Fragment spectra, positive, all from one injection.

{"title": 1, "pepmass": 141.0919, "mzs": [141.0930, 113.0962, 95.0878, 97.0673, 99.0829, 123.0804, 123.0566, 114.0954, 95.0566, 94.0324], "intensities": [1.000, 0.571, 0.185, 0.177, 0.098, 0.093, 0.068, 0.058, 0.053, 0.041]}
Mass differences fit C2H2O to 99.0829, CH2O2 to 95.0878. Eluted at 1.6 min.

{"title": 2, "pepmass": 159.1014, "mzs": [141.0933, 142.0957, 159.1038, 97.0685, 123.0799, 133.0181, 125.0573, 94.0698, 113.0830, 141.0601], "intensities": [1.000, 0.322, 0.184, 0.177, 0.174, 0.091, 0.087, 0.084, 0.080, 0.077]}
Best ion formula, uncertain: C8H15O3+. A better scan would help confirm this. Eluted at 1.6 min.

{"title": 3, "pepmass": 129.0920, "mzs": [111.0803, 129.0921, 84.9632, 112.0902, 111.0504, 83.0776], "intensities": [1.000, 0.854, 0.215, 0.152, 0.096, 0.088], "label": ["C7H11O+ (loss of H2O)", "C7H13O2+ precursor", "", "", "", ""]}
C7H13O2+; most likely C7H12O2 as [M+H]+. No structure assigned. A better scan would help confirm this. Eluted at 1.7 min.
Candidates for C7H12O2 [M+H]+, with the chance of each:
CC1CCC(=O)OC1C, p=0.09
5-propyloxolan-2-one, CCCC1CCC(=O)O1, p=0.03
not listed, p=0.88

{"title": 4, "pepmass": 547.1801, "mzs": [337.1034, 338.0898, 233.0751, 365.1292, 526.9852, 340.1104, 234.0695, 228.9109, 545.1532], "intensities": [1.000, 0.146, 0.142, 0.123, 0.064, 0.055, 0.050, 0.049, 0.045], "label": ["C20H17O5+", "", "", "", "", "", "", "", ""]}
Best ion formula, uncertain: C27H31O12+. Eluted at 1.8 min.
Candidates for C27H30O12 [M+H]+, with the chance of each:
COc1cc(C2Oc3c(OC)cc(C=CC(=O)OC4CC(O)(C(=O)O)CC(O)C4O)cc3C2CO)ccc1O, p=0.21
COc1cc(C2Oc3c(OC)cc(C=CC(=O)OC4C(O)CC(O)(C(=O)O)CC4O)cc3C2CO)ccc1O, p=0.05
not listed, p=0.74

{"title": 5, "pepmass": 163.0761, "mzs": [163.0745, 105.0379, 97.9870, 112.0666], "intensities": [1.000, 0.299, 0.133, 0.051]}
Composition C10H11O2+; not identified further. A better scan would help confirm this. Eluted at 1.8 min.

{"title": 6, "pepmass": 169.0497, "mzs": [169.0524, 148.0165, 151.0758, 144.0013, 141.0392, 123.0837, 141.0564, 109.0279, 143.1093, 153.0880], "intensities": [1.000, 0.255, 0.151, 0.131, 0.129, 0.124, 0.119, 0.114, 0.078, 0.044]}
Mass differences fit CO to 141.0564, C2H4O2 to 109.0279. Eluted at 1.9 min.

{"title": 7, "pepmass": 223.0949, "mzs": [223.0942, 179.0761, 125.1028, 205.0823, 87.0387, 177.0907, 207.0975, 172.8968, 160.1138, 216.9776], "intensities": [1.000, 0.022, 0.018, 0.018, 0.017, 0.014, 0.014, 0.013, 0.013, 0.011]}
Best ion formula, uncertain: C10H16NaO4+. A better scan would help confirm this. Eluted at 1.9 min.

{"title": 8, "pepmass": 343.1572, "mzs": [163.0767, 105.0333, 164.0828, 163.0469, 181.0542, 165.0871], "intensities": [1.000, 0.140, 0.111, 0.105, 0.104, 0.055], "label": ["C10H11O2+ (loss of C10H12O3)", "C7H5O+", "", "", "", ""]}
Tentatively Di(propylene glycol) dibenzoate, CC(COCC(C)OC(=O)c1ccccc1)OC(=O)c1ccccc1 (C20H22O5, [M+H]+). Class: Benzene and substituted derivatives. A better scan would help confirm this. Eluted at 2.0 min.
Candidates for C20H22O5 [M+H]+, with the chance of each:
Di(propylene glycol) dibenzoate, CC(COCC(C)OC(=O)c1ccccc1)OC(=O)c1ccccc1, p=0.55
2-(2-benzoyloxypropoxy)propyl benzoate, CC(COC(=O)c1ccccc1)OCC(C)OC(=O)c1ccccc1, p=0.10
3-(3-benzoyloxypropoxy)propyl benzoate, O=C(OCCCOCCCOC(=O)c1ccccc1)c1ccccc1, p=0.09
2-(1-benzoyloxypropan-2-yloxy)propyl benzoate, CC(COC(=O)c1ccccc1)OC(C)COC(=O)c1ccccc1, p=0.08
not listed, p=0.18

{"title": 9, "pepmass": 157.0833, "mzs": [157.0835, 99.0424, 91.0514, 113.0744, 111.0431, 93.0313], "intensities": [1.000, 0.233, 0.185, 0.156, 0.102, 0.040], "label": ["C6H14NaO3+ precursor", "", "", "", "C4H8NaO2+ (loss of C2H6O)", ""]}
Best ion formula, uncertain: C6H14NaO3+. Eluted at 2.0 min.

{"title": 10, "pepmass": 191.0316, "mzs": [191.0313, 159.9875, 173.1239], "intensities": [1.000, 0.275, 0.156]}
Best ion formula, uncertain: C8H8NaO4+. This ion alone may not settle the call. Eluted at 2.1 min.

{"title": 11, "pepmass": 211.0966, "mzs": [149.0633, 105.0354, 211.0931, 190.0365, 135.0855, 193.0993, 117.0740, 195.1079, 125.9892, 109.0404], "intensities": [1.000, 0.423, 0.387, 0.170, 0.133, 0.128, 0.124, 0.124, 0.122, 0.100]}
Best ion formula, uncertain: C11H15O4+. Some main peaks are unassigned, so the spectrum may be mixed. Eluted at 2.1 min.

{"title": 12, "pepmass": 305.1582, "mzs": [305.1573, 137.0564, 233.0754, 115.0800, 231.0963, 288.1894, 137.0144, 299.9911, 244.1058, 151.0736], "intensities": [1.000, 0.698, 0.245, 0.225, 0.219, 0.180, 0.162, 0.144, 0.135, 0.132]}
Best ion formula, uncertain: C12H26NaO7+. This ion alone may not settle the call. Eluted at 2.1 min.

{"title": 13, "pepmass": 171.0988, "mzs": [171.0988, 125.0941, 111.0784, 143.1098, 129.1053], "intensities": [1.000, 0.216, 0.120, 0.090, 0.065], "label": ["C7H16NaO3+ precursor", "C6H14NaO+ (loss of CH2O2)", "C5H12NaO+ (loss of C2H4O2)", "", ""]}
C7H16NaO3+; most likely C7H16O3 as [M+Na]+. No structure assigned. Eluted at 2.1 min.
Candidates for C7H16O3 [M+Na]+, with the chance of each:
1-ethoxy-2-(2-methoxyethoxy)ethane, CCOCCOCCOC, p=0.37
3-butoxypropane-1,2-diol, CCCCOCC(O)CO, p=0.05
heptane-1,1,2-triol, CCCCCC(O)C(O)O, p=0.05
not listed, p=0.53

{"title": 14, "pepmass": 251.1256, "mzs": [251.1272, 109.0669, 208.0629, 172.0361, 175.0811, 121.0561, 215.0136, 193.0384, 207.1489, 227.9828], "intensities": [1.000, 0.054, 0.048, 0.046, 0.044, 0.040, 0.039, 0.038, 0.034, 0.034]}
Best ion formula, uncertain: C12H20NaO4+. This ion alone may not settle the call. Eluted at 2.2 min.

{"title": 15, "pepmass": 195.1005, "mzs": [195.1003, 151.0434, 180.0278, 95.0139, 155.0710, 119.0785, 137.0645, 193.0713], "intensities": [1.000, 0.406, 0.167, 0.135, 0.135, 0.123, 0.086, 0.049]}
Best ion formula, uncertain: C11H15O3+. A better scan would help confirm this. Eluted at 2.2 min.

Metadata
Source given for the study: environmental samples
Instrument: maXis
Setting: temperate forest facility
Treatment: cadaver decomposition
Material: soil swab near human cadaver
Method: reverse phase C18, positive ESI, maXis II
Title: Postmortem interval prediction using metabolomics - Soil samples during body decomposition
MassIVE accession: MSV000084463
